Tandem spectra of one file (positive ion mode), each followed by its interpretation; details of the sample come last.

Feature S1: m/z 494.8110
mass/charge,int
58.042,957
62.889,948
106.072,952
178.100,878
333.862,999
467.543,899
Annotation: Likely inorganic or metal-containing ion. A better scan would help confirm this. (p = 0.78). RT = 626 s CE 50.

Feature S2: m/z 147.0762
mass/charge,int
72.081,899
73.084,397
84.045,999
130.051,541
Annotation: Likely Glutamine, NC(=O)CCC(N)C(=O)O (C5H10N2O3, [M+H]+). Likely class: Carboxylic acids and derivatives. (p = 0.89). RT = 625 s CE 50.
Assigned peaks: 130.051 C5H8NO3+ | 84.045 C4H6NO+ | 72.081 C4H10N+
Ranked candidates for C5H10N2O3 [M+H]+: Glutamine, NC(=O)CCC(N)C(=O)O: 0.89 | other: 0.11

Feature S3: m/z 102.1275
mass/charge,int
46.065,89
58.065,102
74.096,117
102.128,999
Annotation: Likely Triethylamine, CCN(CC)CC (C6H15N, [M+H]+). Likely class: Organonitrogen compounds. (p = 0.71). RT = 626 s CE 50.
Assigned peaks: 102.128 C6H16N+ precursor | 74.096 C4H12N+ | 58.065 C3H8N+ | 46.065 C2H8N+
Ranked candidates for C6H15N [M+H]+: Triethylamine, CCN(CC)CC: 0.71 | other: 0.29

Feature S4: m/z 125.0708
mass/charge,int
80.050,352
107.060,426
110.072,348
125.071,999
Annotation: C6H9N2O+; most likely C6H8N2O as [M+H]+. No structure assigned. (p = 0.83). RT = 625 s CE 50.
Assigned peaks: 125.071 C6H9N2O+ precursor | 107.060 C6H7N2+ | 80.050 C5H6N+
Ranked candidates for C6H8N2O [M+H]+: 2,4-diaminophenol, Nc1ccc(O)c(N)c1: 0.41 | 5-amino-6-iminocyclohexa-2,4-dien-1-ol, N=C1C(N)=CC=CC1O: 0.09 | 2,4,5,7a-tetrahydro-[1,2]oxazolo[5,4-b]pyridine, C1=NC2ONC=C2CC1: 0.04 | other: 0.46

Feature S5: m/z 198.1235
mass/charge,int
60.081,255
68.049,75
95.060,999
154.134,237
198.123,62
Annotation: Likely Hercynine, C[N+](C)(C)C(Cc1cnc[nH]1)C(=O)[O-] (C9H15N3O2, [M+H]+). Likely class: Carboxylic acids and derivatives. (p = 0.71). RT = 623 s CE 50.
Assigned peaks: 198.123 C9H16N3O2+ precursor | 154.134 C8H16N3+ | 95.060 C5H7N2+ | 68.049 C4H6N+ | 60.081 C3H10N+ protonated trimethylamine
Ranked candidates for C9H15N3O2 [M+H]+: Hercynine, C[N+](C)(C)C(Cc1cnc[nH]1)C(=O)[O-]: 0.71 | other: 0.29

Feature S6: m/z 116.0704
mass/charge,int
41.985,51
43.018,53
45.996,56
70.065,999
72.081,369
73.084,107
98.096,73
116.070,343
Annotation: Likely Proline, O=C(O)C1CCCN1 or a close isomer (C5H9NO2, [M+H]+). Likely class: Carboxylic acids and derivatives. (p = 0.82). RT = 623 s CE 50.
Assigned peaks: 116.070 C5H10NO2+ precursor | 72.081 C4H10N+ | 70.065 C4H8N+ | 43.018 C2H3O+
Ranked candidates for C5H9NO2 [M+H]+: Proline, O=C(O)C1CCCN1: 0.47 | other: 0.53

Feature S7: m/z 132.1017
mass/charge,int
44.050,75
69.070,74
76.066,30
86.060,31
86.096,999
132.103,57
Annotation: Likely Leucine, CC(C)CC(N)C(=O)O or a close isomer (C6H13NO2, [M+H]+). Likely class: Carboxylic acids and derivatives. (p = 0.82). RT = 623 s CE 50.
Assigned peaks: 132.103 C6H14NO2+ precursor | 86.096 C5H12N+ | 69.070 C5H9+ | 44.050 C2H6N+
Ranked candidates for C6H13NO2 [M+H]+: Leucine, CC(C)CC(N)C(=O)O: 0.82 | other: 0.18

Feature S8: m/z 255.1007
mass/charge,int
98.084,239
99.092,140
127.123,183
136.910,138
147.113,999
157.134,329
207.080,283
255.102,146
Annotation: Tentative composition C8H19N2O5S+. (p = 0.61). RT = 622 s CE 50.
Assigned peaks: 255.102 C8H19N2O5S+ precursor | 207.080 C7H15N2O3S+ | 157.134 C8H17N2O+ | 147.113 C6H15N2O2+ | 127.123 C7H15N2+ | 99.092 C5H11N2+
Ranked candidates for C8H18N2O5S [M+H]+: O=S(=O)(O)CC[N+]1([O-])CCN(CCO)CC1 (in silico): 0.16 | other: 0.84

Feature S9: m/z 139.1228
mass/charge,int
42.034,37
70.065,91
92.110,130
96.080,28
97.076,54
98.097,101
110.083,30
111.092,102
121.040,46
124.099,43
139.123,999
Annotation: Ion formula C8H15N2+; adduct and structure open. (p = 1.00). RT = 626 s CE 50.
Assigned peaks: 139.123 C8H15N2+ precursor | 111.092 C6H11N2+ | 98.097 C6H12N+ | 97.076 C5H9N2+ | 96.080 C6H10N+ | 70.065 C4H8N+ | 42.034 C2H4N+

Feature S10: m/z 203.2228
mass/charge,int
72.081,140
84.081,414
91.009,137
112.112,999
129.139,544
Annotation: Spermine, NCCCNCCCCNCCCN; C10H26N4, [M+H]+. No standard was run. Much of the strong signal is not assigned to this ion. RT = 623 s CE 50.

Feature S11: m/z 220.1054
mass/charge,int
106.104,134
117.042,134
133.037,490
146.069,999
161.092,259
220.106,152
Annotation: Tentatively Hercynine, C[N+](C)(C)C(Cc1cnc[nH]1)C(=O)[O-] (C9H15N3O2, [M+Na]+). Likely class: Carboxylic acids and derivatives. (p = 0.57). RT = 623 s CE 50.
Assigned peaks: 220.106 C9H15N3NaO2+ precursor | 146.069 C6H9N3Na+ | 133.037 C5H6N2NaO+ | 117.042 C5H6N2Na+
Ranked candidates for C9H15N3O2 [M+Na]+: Hercynine, C[N+](C)(C)C(Cc1cnc[nH]1)C(=O)[O-]: 0.57 | other: 0.43

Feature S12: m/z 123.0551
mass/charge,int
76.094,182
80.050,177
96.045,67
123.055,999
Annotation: C6H7N2O+; most likely C6H6N2O as [M+H]+. No structure assigned. (p = 0.83). RT = 625 s CE 50.
Assigned peaks: 123.055 C6H7N2O+ precursor | 96.045 C5H6NO+ | 80.050 C5H6N+
Ranked candidates for C6H6N2O [M+H]+: Nicotinamide, NC(=O)c1cccnc1: 0.49 | Isonicotinamide, NC(=O)c1ccncc1: 0.17 | 4H-pyrrolo[1,2-e][1,2,5]oxadiazine, C1=NOc2cccn2C1: 0.04 | other: 0.30

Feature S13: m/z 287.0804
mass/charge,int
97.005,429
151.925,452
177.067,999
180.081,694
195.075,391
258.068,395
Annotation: Tentative composition C9H21O6P2+. A better scan would help confirm this. Much of the strong signal is not assigned to this ion. RT = 623 s CE 50.

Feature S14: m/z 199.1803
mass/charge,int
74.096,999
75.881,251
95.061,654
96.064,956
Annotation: C11H23N2O+; most likely C11H22N2O as [M+H]+. No structure assigned. (p = 0.88) The spectrum may be mixed. RT = 624 s CE 50.
Assigned peaks: 95.061 C5H7N2+ | 74.096 C4H12N+

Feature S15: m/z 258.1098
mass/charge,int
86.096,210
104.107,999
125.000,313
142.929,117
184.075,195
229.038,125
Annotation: Candidate ion formulas, none certain: C8H21NO6P+ 0.68; C10H21KNO4+ 0.08. Under C8H21NO6P+: fragment formulas: 125.000 C2H6O4P+, 104.107 C5H14NO+, 86.096 C5H12N+. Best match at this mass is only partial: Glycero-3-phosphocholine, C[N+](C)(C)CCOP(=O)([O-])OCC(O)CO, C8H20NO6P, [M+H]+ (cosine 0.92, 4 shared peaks). RT = 624 s CE 50.

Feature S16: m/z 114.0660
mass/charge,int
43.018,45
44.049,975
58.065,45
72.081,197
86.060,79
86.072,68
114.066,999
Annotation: Likely Creatinine, CN1CC(=O)NC1=N (C4H7N3O, [M+H]+). Likely class: Carboxylic acids and derivatives. (p = 0.87). RT = 623 s CE 50.
Assigned peaks: 114.066 C4H8N3O+ precursor | 86.072 C3H8N3+ | 58.065 C3H8N+ | 44.049 C2H6N+ | 43.018 C2H3O+
Ranked candidates for C4H7N3O [M+H]+: Creatinine, CN1CC(=O)NC1=N: 0.87 | other: 0.13

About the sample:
Mass spectrometer: Thermo Orbitrap Exploris 240
Sample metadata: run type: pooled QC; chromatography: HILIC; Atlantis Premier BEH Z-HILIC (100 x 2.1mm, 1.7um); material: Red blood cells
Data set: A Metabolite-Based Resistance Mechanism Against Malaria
